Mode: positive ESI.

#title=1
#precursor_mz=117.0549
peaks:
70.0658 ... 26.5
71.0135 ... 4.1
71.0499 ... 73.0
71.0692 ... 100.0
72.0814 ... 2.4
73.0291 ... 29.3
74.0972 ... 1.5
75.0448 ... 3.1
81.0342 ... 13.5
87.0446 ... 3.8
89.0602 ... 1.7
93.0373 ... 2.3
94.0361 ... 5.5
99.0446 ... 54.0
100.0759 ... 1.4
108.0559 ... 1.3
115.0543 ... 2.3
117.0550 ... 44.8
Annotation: Precursor loses H2O to 99.0446, 2 H2O to 81.0342, CH2O2 to 71.0499. By mass alone: 99.0446 C5H7O2+, 73.0291 C3H5O2+, 71.0499 C4H7O+. Elutes at 6.6 min.

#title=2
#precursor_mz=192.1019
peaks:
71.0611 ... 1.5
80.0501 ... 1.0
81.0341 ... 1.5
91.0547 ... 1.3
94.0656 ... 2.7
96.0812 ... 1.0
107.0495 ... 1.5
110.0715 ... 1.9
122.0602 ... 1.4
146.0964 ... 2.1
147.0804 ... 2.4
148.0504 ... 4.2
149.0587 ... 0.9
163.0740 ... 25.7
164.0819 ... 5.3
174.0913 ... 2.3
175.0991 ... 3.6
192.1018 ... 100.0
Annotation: Ion formula probably C11H14NO2+. Elutes at 6.8 min.

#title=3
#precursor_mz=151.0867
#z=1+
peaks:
79.0548 ... 2.8 = C6H7+ loss of C2H4N2O
81.0705 ... 2.3 = C6H9+ loss of C2H2N2O
95.0497 ... 20.5 = C6H7O+ loss of C2H4N2
95.0861 ... 3.2 = C7H11+ loss of CN2O
105.0704 ... 4.1
108.0686 ... 4.9 = C6H8N2+•
109.0651 ... 2.3 = C7H9O+ loss of CH2N2
109.0764 ... 5.0 = C6H9N2+ loss of C2H2O
113.0349 ... 43.7
121.0764 ... 8.1 = C7H9N2+ loss of CH2O
123.0443 ... 5.1
123.0815 ... 3.1
123.0912 ... 2.8 = C7H11N2+ loss of CO
125.0711 ... 9.6 = C6H9N2O+ loss of C2H2
128.0196 ... 2.6
133.0762 ... 10.9 = C8H9N2+ loss of H2O
145.9243 ... 4.8
151.0867 ... 100.0 = precursor
Annotation: Composition C8H11N2O+; not identified further. Elutes at 6.6 min.

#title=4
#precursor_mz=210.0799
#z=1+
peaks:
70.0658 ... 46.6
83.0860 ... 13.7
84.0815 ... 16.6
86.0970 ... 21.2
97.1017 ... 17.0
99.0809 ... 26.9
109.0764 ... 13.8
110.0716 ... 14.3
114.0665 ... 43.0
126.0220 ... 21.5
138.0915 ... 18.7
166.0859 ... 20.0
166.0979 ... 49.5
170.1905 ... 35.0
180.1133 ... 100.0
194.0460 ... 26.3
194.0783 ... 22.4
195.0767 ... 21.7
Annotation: Ion formula probably C7H16NO4S+. A better scan would help confirm this. Much of the strong signal is not assigned to this ion. Elutes at 6.8 min.

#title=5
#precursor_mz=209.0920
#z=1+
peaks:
70.0658 ... 100.0 = C4H8N+ loss of C6H5NO3
72.0813 ... 4.6 = C4H10N+ loss of C6H3NO3
84.0812 ... 6.4 = C5H10N+ loss of C5H3NO3
86.0970 ... 63.4
98.0605 ... 33.9 = C5H8NO+ loss of C5H5NO2
114.0916 ... 10.2
116.0709 ... 12.8 = C5H10NO2+ loss of C5H3NO
120.0810 ... 22.8 = C8H10N+ loss of C2H3NO3
136.0616 ... 4.4
138.1278 ... 12.9
147.0914 ... 17.0 = C9H11N2+ loss of CH2O3
148.0754 ... 5.8 = C9H10NO+ loss of CH3NO2
154.0735 ... 4.5
155.1548 ... 4.7
165.0482 ... 6.5
165.1011 ... 10.3
183.1132 ... 7.6
183.1491 ... 29.2
Annotation: Ion formula probably C10H13N2O3+. Elutes at 6.8 min.
Structure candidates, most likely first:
- 33% 1,7-diazatricyclo[7.3.0.03,7]dodecane-2,6,8-trione, O=C1C2CCC(=O)N2C(=O)C2CCCN12 as [M+H]+
- 7% Cyclo(Pro-Glu), O=C(O)CCC1NC(=O)C2CCCN2C1=O as [M+H-H2O]+
- 60% other

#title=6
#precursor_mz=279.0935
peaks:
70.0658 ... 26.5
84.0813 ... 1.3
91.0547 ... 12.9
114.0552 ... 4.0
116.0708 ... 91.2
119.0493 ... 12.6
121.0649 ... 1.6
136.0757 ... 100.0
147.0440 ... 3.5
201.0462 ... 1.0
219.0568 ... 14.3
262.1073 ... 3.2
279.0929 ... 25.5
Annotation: Ranked ion formulas (unconfirmed): C14H13F2N2O2+ (score 0.62, explains 96%); C8H15N4O7+ (score 0.36, explains 83%). Under C14H13F2N2O2+: assigned ions: 219.0568 C11H8FN2O2+, 136.0757 C8H10NO+, 119.0493 C8H7O+, 116.0708 C5H10NO2+, 70.0658 C4H8N+. Elutes at 6.9 min.

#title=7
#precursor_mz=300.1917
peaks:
70.0659 ... 98.7 = C4H8N+
72.0815 ... 1.7
84.0450 ... 1.3
84.0814 ... 4.8 = C5H10N+
86.0970 ... 40.6 = C5H12N+
98.0605 ... 3.1
110.0717 ... 1.3
126.0551 ... 1.0
129.1021 ... 1.6
138.0552 ... 1.0
183.1494 ... 11.2 = C10H19N2O+ loss of C4H7NO3
187.1078 ... 100.0 = C8H15N2O3+ loss of C6H11NO
211.1441 ... 11.4 = C11H19N2O2+ loss of C3H7NO2
282.0653 ... 2.0
300.1917 ... 16.9 = precursor
Annotation: Likely formula C14H25N3O4 ([M+H]+, ion C14H26N3O4+). Likely class: Carboxylic acids and derivatives. Elutes at 6.4 min.
Structure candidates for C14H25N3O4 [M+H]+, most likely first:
- 16% Ile-Pro-Ala, CCC(C)C(N)C(=O)N1CCCC1C(=O)NC(C)C(=O)O
- 11% Leu-Pro-Ala, CC(C)CC(N)C(=O)N1CCCC1C(=O)NC(C)C(=O)O
- 73% other

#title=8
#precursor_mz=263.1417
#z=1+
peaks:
70.0659 ... 10.2 = C4H8N+ loss of C7H15NO3S
72.0815 ... 4.6 = C4H10N+ loss of C7H13NO3S
74.0608 ... 2.9
82.0659 ... 2.3
84.0449 ... 3.8
84.0814 ... 13.0 = C5H10N+ loss of C6H13NO3S
85.0767 ... 1.6
86.0970 ... 100.0 = C5H12N+ loss of C6H11NO3S
95.0610 ... 1.3
104.0534 ... 2.6
110.0717 ... 7.4
120.0810 ... 4.3 = C8H10N+ loss of C3H13NO3S
129.1024 ... 6.3 = C6H13N2O+ loss of C5H10O2S
133.0319 ... 1.9
150.0584 ... 8.4 = C5H12NO2S+ loss of C6H11NO
169.1333 ... 1.4
179.1547 ... 1.4
263.1437 ... 7.6 = precursor
Annotation: [M+H]+ of C11H22N2O3S; probably Leu-met, CSCCC(NC(=O)C(N)CC(C)C)C(=O)O or a near isomer. Likely class: Carboxylic acids and derivatives. Elutes at 6.8 min.
Structure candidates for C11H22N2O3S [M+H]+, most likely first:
- 19% Leu-met, CSCCC(NC(=O)C(N)CC(C)C)C(=O)O
- 10% H-Ile-Met-OH, CCC(C)C(N)C(=O)NC(CCSC)C(=O)O
- 71% other

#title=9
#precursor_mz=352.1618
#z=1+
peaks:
70.0658 ... 6.1 = C4H8N+
72.0815 ... 10.0 = C4H10N+
83.0610 ... 3.0
84.0813 ... 15.9 = C5H10N+
86.0969 ... 4.4 = C5H12N+
95.0610 ... 3.7
110.0716 ... 100.0 = C5H8N3+
126.0916 ... 9.1 = C7H12NO+
127.0867 ... 8.7 = C6H11N2O+
129.1022 ... 3.5
143.0817 ... 4.5 = C6H11N2O2+
156.0769 ... 45.7 = C6H10N3O2+ loss of C9H12N2O3
173.0920 ... 4.8 = C7H13N2O3+ loss of C8H9N3O2
173.1288 ... 4.4 = C8H17N2O2+ loss of C7H5N3O3
197.0921 ... 29.2 = C9H13N2O3+ loss of C6H9N3O2
306.1554 ... 15.6 = C14H20N5O3+ loss of CH2O2
334.1507 ... 4.8 = C15H20N5O4+ loss of H2O
352.1608 ... 40.1 = precursor
Annotation: Ion formula probably C15H22N5O5+. Elutes at 6.8 min.

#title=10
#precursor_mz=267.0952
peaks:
70.0658 ... 4.1 = C4H8N+ loss of C6H8NNaO5
72.0815 ... 5.3 = C4H10N+ loss of C6H6NNaO5
74.0607 ... 100.0 = C3H8NO+ loss of C7H8NNaO4
84.0450 ... 4.2 = C4H6NO+ loss of C6H10NNaO4
84.0814 ... 3.8
86.0969 ... 1.8
101.0715 ... 2.1
120.0810 ... 53.6 = C8H10N+ loss of C2H6NNaO5
129.1025 ... 2.4
138.0526 ... 1.8
163.0842 ... 1.8
166.0863 ... 51.3 = C9H12NO2+ loss of CH4NNaO3
180.0631 ... 14.6 = C7H11NNaO3+ loss of C3H5NO2
203.1181 ... 2.0
221.1285 ... 8.6
239.1002 ... 17.9 = C9H16N2NaO4+ loss of CO
249.1232 ... 6.1
267.0951 ... 17.2 = precursor
Annotation: Likely formula C10H16N2O5 ([M+Na]+, ion C10H16N2NaO5+). Likely class: Carboxylic acids and derivatives. This ion alone may not settle the call. Elutes at 6.6 min.

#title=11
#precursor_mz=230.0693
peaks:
70.0658 ... 31.4 = C4H8N+ loss of C2H8O6S
71.0691 ... 16.2
84.0814 ... 2.2
86.0970 ... 70.8 = C5H12N+ loss of CH4O6S
87.1003 ... 54.7
108.0117 ... 2.4
116.0709 ... 100.0 = C5H10NO2+ loss of CH6O4S
117.0743 ... 74.9
120.0117 ... 3.3
126.0220 ... 8.7 = C2H8NO3S+ loss of C4H8O3
129.1025 ... 1.3
138.0220 ... 27.1 = C3H8NO3S+ loss of C3H8O3
164.0375 ... 4.1 = C5H10NO3S+ loss of CH6O3
184.1330 ... 1.2
212.0587 ... 2.2
230.0683 ... 10.1 = precursor
Annotation: Likely TES, O=S(=O)(O)CCNC(CO)(CO)CO (C6H15NO6S, [M+H]+). A better scan would help confirm this. Elutes at 7.0 min.
Structure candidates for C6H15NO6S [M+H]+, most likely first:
- 76% TES, O=S(=O)(O)CCNC(CO)(CO)CO
- 24% other

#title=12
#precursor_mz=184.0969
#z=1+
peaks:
70.0658 ... 17.4 = C4H8N+ loss of C5H6O3
72.0815 ... 5.7 = C4H10N+ loss of C5H4O3
84.0450 ... 11.9 = C4H6NO+ loss of C5H8O2
84.0813 ... 8.9 = C5H10N+ loss of C4H4O3
85.0290 ... 66.2 = C4H5O2+ loss of C5H9NO
86.0970 ... 4.9 = C5H12N+ loss of C4H2O3
98.0604 ... 3.8
112.0760 ... 3.2
113.0474 ... 4.8
114.0553 ... 100.0 = C5H8NO2+ loss of C4H6O
115.0870 ... 3.6
126.0551 ... 19.9 = C6H8NO2+ loss of C3H6O
140.0705 ... 6.9 = C7H10NO2+ loss of C2H4O
140.0817 ... 4.1
140.1069 ... 3.3
140.1434 ... 18.8
144.0655 ... 4.5 = C6H10NO3+ loss of C3H4
168.0656 ... 6.6 = C8H10NO3+ loss of CH4
Annotation: Ion formula probably C9H14NO3+. Elutes at 6.9 min.

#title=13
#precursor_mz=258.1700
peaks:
70.0659 ... 25.0 = C4H8N+ loss of C9H16O4
72.0815 ... 25.2 = C4H10N+ loss of C9H14O4
81.0705 ... 13.4 = C6H9+ loss of C7H15NO4
84.0450 ... 6.1 = C4H6NO+ loss of C9H18O3
84.0814 ... 34.3 = C5H10N+ loss of C8H14O4
86.0971 ... 30.1 = C5H12N+ loss of C8H12O4
110.0715 ... 4.4
112.0873 ... 4.9
114.0666 ... 14.4
115.0871 ... 3.6
123.1171 ... 33.0 = C9H15+ loss of C4H9NO4
129.1025 ... 16.4
138.0555 ... 3.3 = C7H8NO2+ loss of C6H16O2
140.1435 ... 4.0 = C9H18N+ loss of C4H6O4
155.0274 ... 9.0
169.0610 ... 13.4
240.0993 ... 11.2
258.1700 ... 100.0 = precursor
Annotation: Ion formula probably C13H24NO4+. Elutes at 7.1 min.

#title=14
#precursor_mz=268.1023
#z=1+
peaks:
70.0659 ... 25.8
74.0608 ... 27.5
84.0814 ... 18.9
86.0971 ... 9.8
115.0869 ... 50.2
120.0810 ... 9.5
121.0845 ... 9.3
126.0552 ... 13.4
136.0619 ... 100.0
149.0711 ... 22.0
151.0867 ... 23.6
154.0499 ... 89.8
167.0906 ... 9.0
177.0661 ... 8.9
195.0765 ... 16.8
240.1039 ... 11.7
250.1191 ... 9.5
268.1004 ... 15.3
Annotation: By mass alone: 136.0619 C5H6N5+, 126.0552 C6H8NO2+, 120.0810 C8H10N+, 115.0869 C5H11N2O+, 86.0971 C5H12N+, 84.0814 C5H10N+, 74.0608 C3H8NO+, 70.0659 C4H8N+. Possible markers: 136.0619 (protonated adenine), 84.0814 (lysine or pipecolate immonium), 70.0659 (proline immonium). Elutes at 6.7 min.

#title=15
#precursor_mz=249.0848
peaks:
70.0292 ... 2.3 = C3H4NO+ loss of C7H10NNaO3
70.0659 ... 11.5 = C4H8N+ loss of C6H6NNaO4
72.0815 ... 8.1 = C4H10N+ loss of C6H4NNaO4
74.0608 ... 3.7 = C3H8NO+ loss of C7H6NNaO3
84.0451 ... 4.8 = C4H6NO+ loss of C6H8NNaO3
84.0814 ... 15.7 = C5H10N+ loss of C5H4NNaO4
86.0971 ... 14.3 = C5H12N+ loss of C5H2NNaO4
104.0531 ... 3.1
110.0716 ... 7.6
114.0664 ... 2.2
120.0807 ... 3.0 = C8H10N+ loss of C2H4NNaO4
129.1024 ... 3.9 = C6H13N2O+ loss of C4HNaO3
136.0754 ... 2.9 = C8H10NO+ loss of C2H4NNaO3
156.0764 ... 2.6
183.1122 ... 2.7
203.0925 ... 8.5
204.0762 ... 2.3
249.0841 ... 100.0 = precursor
Annotation: [M+Na]+ of C10H14N2O4; a weak lead is Cyclo(Pro-Glu), O=C(O)CCC1NC(=O)C2CCCN2C1=O or something close to it. Likely class: Carboxylic acids and derivatives. This ion alone may not settle the call. Elutes at 7.0 min.

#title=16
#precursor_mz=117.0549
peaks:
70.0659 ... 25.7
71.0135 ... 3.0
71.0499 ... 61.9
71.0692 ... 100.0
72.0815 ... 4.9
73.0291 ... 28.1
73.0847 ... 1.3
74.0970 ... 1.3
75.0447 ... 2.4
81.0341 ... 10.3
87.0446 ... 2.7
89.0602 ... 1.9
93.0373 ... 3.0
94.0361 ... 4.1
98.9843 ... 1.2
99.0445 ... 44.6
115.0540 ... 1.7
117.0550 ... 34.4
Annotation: Precursor loses H2O to 99.0445, 2 H2O to 81.0341, CH2O2 to 71.0499. By mass alone: 99.0445 C5H7O2+, 73.0291 C3H5O2+, 71.0499 C4H7O+. Elutes at 7.0 min.

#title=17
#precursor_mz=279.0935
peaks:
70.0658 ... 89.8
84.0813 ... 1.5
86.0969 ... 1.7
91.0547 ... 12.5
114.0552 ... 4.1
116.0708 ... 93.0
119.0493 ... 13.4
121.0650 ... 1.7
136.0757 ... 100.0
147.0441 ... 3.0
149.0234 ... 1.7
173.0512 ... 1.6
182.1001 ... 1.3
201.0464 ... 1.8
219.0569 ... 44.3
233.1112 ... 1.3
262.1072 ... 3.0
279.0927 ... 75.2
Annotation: Ranked ion formulas (unconfirmed): C8H15N4O7+ (score 0.40, explains 77%). By mass alone: 136.0757 C8H10NO+, 116.0708 C5H10NO2+, 70.0658 C4H8N+. Possible markers: 136.0757 (tyrosine immonium), 70.0658 (proline immonium). Elutes at 6.5 min.

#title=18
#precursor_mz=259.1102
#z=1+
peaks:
70.0658 ... 100.0 = C4H8N+ loss of C7H11NO3S
72.0815 ... 23.7 = C4H10N+ loss of C7H9NO3S
74.0608 ... 3.4
84.0451 ... 11.1 = C4H6NO+ loss of C7H13NO2S
84.0814 ... 31.5 = C5H10N+ loss of C6H9NO3S
86.0970 ... 18.6 = C5H12N+ loss of C6H7NO3S
88.0399 ... 13.1 = C3H6NO2+ loss of C8H13NOS
95.0611 ... 4.4 = C5H7N2+ loss of C6H12O3S
102.0554 ... 3.4
110.0712 ... 6.0
115.0506 ... 4.2 = C4H7N2O2+ loss of C7H12OS
116.0709 ... 4.0
129.1025 ... 18.0 = C6H13N2O+ loss of C5H6O2S
130.0864 ... 3.9
142.0500 ... 4.0
162.0583 ... 4.7 = C6H12NO2S+ loss of C5H7NO
186.1238 ... 4.5
259.1112 ... 21.4 = precursor
Annotation: Ion formula probably C11H19N2O3S+. A better scan would help confirm this. Elutes at 6.6 min.
Structure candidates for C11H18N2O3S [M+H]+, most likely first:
- 10% C=CCSCC(NC(=O)C1CCCN1)C(=O)O (in silico)
- 90% other

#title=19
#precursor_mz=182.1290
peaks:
70.0658 ... 3.5 = C4H8N+ loss of C5H8N2O
80.0501 ... 3.2 = C5H6N+ loss of C4H10N2O
83.0497 ... 5.9 = C5H7O+ loss of C4H9N3
108.0449 ... 4.9 = C6H6NO+ loss of C3H10N2
110.0605 ... 5.8 = C6H8NO+ loss of C3H8N2
111.0444 ... 15.8
112.1125 ... 6.4 = C7H14N+ loss of C2H2N2O
121.0650 ... 6.3 = C8H9O+ loss of CH7N3
124.0508 ... 6.3 = C5H6N3O+ loss of C4H10
126.0664 ... 21.5 = C5H8N3O+ loss of C4H8
126.0915 ... 3.3 = C7H12NO+ loss of C2H4N2
136.0758 ... 10.8 = C8H10NO+ loss of CH6N2
136.1120 ... 5.0
139.0740 ... 37.9 = C6H9N3O+•
140.0817 ... 11.5 = C6H10N3O+ loss of C3H6
154.0502 ... 6.4
154.0863 ... 33.5
182.1293 ... 100.0 = precursor
Annotation: Likely formula C9H15N3O ([M+H]+, ion C9H16N3O+). Elutes at 6.5 min.

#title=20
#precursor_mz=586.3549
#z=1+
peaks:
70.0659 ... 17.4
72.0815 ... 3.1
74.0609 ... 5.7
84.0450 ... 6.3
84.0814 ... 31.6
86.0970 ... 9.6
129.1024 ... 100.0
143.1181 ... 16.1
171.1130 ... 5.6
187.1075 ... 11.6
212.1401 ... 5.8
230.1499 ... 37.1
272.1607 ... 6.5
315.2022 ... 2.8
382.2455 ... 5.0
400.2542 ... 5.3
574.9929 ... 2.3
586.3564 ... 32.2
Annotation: By mass alone: 171.1130 C8H15N2O2+, 143.1181 C7H15N2O+, 129.1024 C6H13N2O+, 86.0970 C5H12N+, 84.0814 C5H10N+, 84.0450 C4H6NO+, 70.0659 C4H8N+. Possible markers: 84.0814 (lysine or pipecolate immonium), 70.0659 (proline immonium). Elutes at 6.8 min.

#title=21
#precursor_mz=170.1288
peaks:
70.0658 ... 5.4 = C4H8N+ loss of C4H8N2O
71.0691 ... 1.3
86.0970 ... 19.4 = C5H12N+ loss of C3H4N2O
100.1125 ... 100.0 = C6H14N+ loss of C2H2N2O
109.0774 ... 2.6
110.0607 ... 1.0
110.0797 ... 6.1
114.0553 ... 1.1
121.0761 ... 1.5
122.0799 ... 6.1
124.0760 ... 2.0
125.0714 ... 1.1
126.0748 ... 2.6
134.0797 ... 3.4
142.1339 ... 17.7 = C7H16N3+ loss of CO
152.0903 ... 26.8
170.1288 ... 98.5 = precursor
Annotation: Likely formula C8H15N3O ([M+H]+, ion C8H16N3O+). Elutes at 6.9 min.

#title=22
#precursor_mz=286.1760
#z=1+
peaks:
70.0658 ... 31.7 = C4H8N+
72.0814 ... 6.3 = C4H10N+
84.0813 ... 100.0 = C5H10N+
86.0970 ... 52.1 = C5H12N+
112.0759 ... 7.1 = C6H10NO+ loss of C7H14N2O3
112.0872 ... 5.0 = C5H10N3+ loss of C8H14O4
116.0709 ... 4.1 = C5H10NO2+ loss of C8H14N2O2
129.1024 ... 92.7 = C6H13N2O+ loss of C7H11NO3
130.0863 ... 4.3 = C6H12NO2+ loss of C7H12N2O2
132.1020 ... 10.7 = C6H14NO2+ loss of C7H10N2O2
138.0220 ... 18.3
157.0974 ... 9.9 = C7H13N2O2+ loss of C6H11NO2
169.0607 ... 4.0
175.1075 ... 28.7 = C7H15N2O3+ loss of C6H9NO
175.1196 ... 10.6
230.0692 ... 7.6
270.1813 ... 6.4
271.1750 ... 5.1
Annotation: Ion formula probably C13H24N3O4+. Likely class: Carboxylic acids and derivatives. Elutes at 6.9 min.

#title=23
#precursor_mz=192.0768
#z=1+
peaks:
71.0611 ... 1.4 = C3H7N2+ loss of C6H3NO2
81.0342 ... 1.4 = C5H5O+ loss of C4H5N3O
91.0547 ... 1.4 = C7H7+ loss of C2H3N3O2
94.0656 ... 2.6 = C6H8N+ loss of C3H2N2O2
105.0701 ... 1.1 = C8H9+ loss of CHN3O2
107.0497 ... 1.4 = C7H7O+ loss of C2H3N3O
110.0716 ... 4.7 = C5H8N3+ loss of C4H2O2
122.0604 ... 1.4 = C7H8NO+ loss of C2H2N2O
146.0965 ... 2.8
147.0805 ... 1.8
148.0505 ... 4.0 = C7H6N3O+ loss of C2H4O
156.0768 ... 1.5
163.0741 ... 24.6 = C8H9N3O+•
164.0820 ... 5.9 = C8H10N3O+ loss of CO
174.0549 ... 1.1
174.0913 ... 1.8
175.0992 ... 3.2
192.0768 ... 100.0 = precursor
Annotation: Ion formula probably C9H10N3O2+. Elutes at 7.0 min.

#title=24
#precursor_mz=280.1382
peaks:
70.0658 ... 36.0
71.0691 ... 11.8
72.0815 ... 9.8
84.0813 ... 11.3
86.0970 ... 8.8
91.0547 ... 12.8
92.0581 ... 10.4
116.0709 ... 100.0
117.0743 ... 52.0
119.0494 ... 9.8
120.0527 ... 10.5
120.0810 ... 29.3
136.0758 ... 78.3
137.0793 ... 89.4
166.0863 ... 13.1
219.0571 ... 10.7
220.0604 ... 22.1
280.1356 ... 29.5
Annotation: By mass alone: 136.0758 C8H10NO+, 120.0810 C8H10N+, 116.0709 C5H10NO2+, 91.0547 C7H7+, 86.0970 C5H12N+, 84.0813 C5H10N+, 72.0815 C4H10N+, 70.0658 C4H8N+. Possible markers: 136.0758 (tyrosine immonium), 120.0810 (phenylalanine immonium), 70.0658 (proline immonium). Elutes at 6.9 min.

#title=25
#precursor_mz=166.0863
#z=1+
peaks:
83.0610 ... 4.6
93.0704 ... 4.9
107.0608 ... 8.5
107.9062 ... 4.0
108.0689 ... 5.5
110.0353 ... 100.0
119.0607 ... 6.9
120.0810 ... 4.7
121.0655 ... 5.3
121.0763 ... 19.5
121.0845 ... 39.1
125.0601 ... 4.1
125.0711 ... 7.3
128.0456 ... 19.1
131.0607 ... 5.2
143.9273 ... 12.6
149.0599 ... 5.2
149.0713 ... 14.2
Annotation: Composition C9H12NO2+; not identified further. Much of the strong signal is not assigned to this ion. Elutes at 6.7 min.

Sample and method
MS platform: Q Exactive
This injection: medium: SY; run type: medium control; extract: methanol
Data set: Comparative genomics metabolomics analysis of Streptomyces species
